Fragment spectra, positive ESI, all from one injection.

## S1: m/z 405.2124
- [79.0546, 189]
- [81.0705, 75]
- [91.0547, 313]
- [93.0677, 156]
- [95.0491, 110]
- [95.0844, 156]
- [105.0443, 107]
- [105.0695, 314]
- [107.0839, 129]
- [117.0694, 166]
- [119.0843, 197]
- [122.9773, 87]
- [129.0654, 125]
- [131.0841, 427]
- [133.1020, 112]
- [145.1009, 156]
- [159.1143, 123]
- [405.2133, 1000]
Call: By mass alone: 145.1009 C11H13+, 129.0654 C5H9N2O2+, 119.0843 C9H11+, 117.0694 C9H9+, 105.0695 C8H9+, 105.0443 C6H5N2+, 95.0844 C7H11+, 95.0491 C6H7O+, 79.0546 C6H7+. RT = 7.3 min

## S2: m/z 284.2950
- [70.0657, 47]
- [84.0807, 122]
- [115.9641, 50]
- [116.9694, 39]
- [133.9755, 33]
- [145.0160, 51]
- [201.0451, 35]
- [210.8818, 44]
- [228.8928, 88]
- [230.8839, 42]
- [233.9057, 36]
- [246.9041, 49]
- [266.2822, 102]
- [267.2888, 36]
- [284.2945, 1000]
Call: Ion C18H38NO+, likely [M+H]+ of C18H37NO; structure open. RT = 9.8 min

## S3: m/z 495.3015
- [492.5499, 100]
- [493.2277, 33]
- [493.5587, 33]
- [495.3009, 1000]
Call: Ion formula probably C29H45NaO3P+. Another ion of the same compound would help confirm this. RT = 9.8 min

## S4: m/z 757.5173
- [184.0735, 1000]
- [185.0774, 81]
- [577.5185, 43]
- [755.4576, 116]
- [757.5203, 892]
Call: Ion formula probably C41H75NO9P+. What was isolated is the M+1 isotope of that ion. RT = 9.9 min

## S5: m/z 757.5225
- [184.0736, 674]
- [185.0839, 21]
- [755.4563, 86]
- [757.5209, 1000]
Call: Ion formula probably C41H75NO9P+. What was isolated is the M+1 isotope of that ion. RT = 9.9 min

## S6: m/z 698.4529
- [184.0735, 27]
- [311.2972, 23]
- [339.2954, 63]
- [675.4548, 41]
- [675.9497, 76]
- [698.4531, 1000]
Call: Ion formula probably C41H65NO6P+. Another ion of the same compound would help confirm this. RT = 10.0 min

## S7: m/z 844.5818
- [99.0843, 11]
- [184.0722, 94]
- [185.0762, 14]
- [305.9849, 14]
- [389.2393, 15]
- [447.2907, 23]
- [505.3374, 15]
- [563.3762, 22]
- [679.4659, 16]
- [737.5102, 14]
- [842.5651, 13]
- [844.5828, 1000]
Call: Composition C47H84NNaO8P+; not identified further. Another ion of the same compound would help confirm this. RT = 10.5 min

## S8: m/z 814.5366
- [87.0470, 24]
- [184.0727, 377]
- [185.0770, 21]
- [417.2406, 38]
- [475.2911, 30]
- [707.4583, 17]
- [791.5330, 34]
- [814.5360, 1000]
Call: Composition C47H77NO8P+; not identified further. Class: Glycerophospholipids. A better scan would help confirm this. RT = 10.6 min.
Peak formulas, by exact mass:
184.0727 C5H15NO4P+
417.2406 C28H33O3+
814.5360 precursor

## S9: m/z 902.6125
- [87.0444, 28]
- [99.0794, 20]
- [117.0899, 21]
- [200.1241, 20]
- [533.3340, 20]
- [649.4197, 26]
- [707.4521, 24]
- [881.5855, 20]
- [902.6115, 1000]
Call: Ion formula probably C48H89NO12P+. A better scan would help confirm this. RT = 11.1 min

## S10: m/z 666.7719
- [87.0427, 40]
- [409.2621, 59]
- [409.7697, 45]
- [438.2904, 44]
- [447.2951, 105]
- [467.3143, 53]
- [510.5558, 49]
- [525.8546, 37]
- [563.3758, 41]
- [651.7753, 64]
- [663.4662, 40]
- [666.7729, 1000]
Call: Reads as inorganic or metal-containing ion. A better scan would help confirm this. RT = 11.8 min

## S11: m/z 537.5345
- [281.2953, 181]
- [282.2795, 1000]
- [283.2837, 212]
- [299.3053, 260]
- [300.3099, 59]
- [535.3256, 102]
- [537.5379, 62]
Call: Composition C34H69N2O2+; not identified further. A better scan would help confirm this. RT = 12.0 min

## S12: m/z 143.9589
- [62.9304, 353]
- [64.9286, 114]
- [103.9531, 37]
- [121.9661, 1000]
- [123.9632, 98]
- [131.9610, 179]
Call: Reads as inorganic or metal-containing ion. RT = 12.1 min

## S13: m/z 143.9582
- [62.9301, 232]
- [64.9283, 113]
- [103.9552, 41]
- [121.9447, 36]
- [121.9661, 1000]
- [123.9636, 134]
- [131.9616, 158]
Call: Reads as inorganic or metal-containing ion. RT = 12.1 min

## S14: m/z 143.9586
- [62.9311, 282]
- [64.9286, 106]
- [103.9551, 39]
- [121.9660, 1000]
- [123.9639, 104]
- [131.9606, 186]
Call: Reads as inorganic or metal-containing ion. RT = 12.1 min

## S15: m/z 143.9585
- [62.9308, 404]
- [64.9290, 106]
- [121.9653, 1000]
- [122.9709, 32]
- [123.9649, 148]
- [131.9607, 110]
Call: Reads as inorganic or metal-containing ion. RT = 12.2 min

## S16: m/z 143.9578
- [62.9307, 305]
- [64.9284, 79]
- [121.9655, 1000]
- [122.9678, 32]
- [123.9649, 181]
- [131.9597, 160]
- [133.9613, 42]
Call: Reads as inorganic or metal-containing ion. RT = 12.3 min

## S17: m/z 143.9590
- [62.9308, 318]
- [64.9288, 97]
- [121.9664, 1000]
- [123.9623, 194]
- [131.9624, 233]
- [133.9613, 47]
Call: Reads as inorganic or metal-containing ion. RT = 12.4 min

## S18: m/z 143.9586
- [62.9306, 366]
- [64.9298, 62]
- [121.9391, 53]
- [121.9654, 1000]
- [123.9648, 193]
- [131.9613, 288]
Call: Reads as inorganic or metal-containing ion. RT = 12.5 min

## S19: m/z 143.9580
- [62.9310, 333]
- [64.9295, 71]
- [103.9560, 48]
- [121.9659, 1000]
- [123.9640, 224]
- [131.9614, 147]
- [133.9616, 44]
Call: Reads as inorganic or metal-containing ion. RT = 12.7 min

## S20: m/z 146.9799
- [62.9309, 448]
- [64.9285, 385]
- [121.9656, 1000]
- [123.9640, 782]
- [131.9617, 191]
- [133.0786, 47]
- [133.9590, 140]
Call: Reads as inorganic or metal-containing ion. RT = 12.8 min

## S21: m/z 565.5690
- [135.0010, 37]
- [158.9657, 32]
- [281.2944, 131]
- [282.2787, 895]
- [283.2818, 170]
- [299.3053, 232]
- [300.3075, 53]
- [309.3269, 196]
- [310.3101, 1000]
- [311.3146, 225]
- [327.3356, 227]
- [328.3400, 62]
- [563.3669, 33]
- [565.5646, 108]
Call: [M+H]+ of C36H72N2O2; a weak lead is N-[2-(hexadecanoylamino)ethyl]octadecanamide, CCCCCCCCCCCCCCCCCC(=O)NCCNC(=O)CCCCCCCCCCCCCCC or something close to it. RT = 13.1 min.
Ranked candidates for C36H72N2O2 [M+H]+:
N-[2-(hexadecanoylamino)ethyl]octadecanamide, CCCCCCCCCCCCCCCCCC(=O)NCCNC(=O)CCCCCCCCCCCCCCC (0.64)
other (0.36)
Peak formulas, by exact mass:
281.2944 C18H37N2+
282.2787 C18H36NO+
299.3053 C18H39N2O+
310.3101 C20H40NO+
327.3356 C20H43N2O+
565.5646 precursor

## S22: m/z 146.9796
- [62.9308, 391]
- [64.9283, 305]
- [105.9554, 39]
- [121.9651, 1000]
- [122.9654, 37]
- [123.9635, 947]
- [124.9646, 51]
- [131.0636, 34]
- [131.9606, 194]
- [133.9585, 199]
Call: Reads as inorganic or metal-containing ion. RT = 13.1 min

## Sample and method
Source given for the study: food metagenome
Mass spectrometer: maXis
Sample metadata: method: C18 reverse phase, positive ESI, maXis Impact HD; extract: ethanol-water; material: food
Data set: GFOP - Food - Plate1-26;28
Keywords: Food, Global FoodOmics, GFOP, Beverage
Accession: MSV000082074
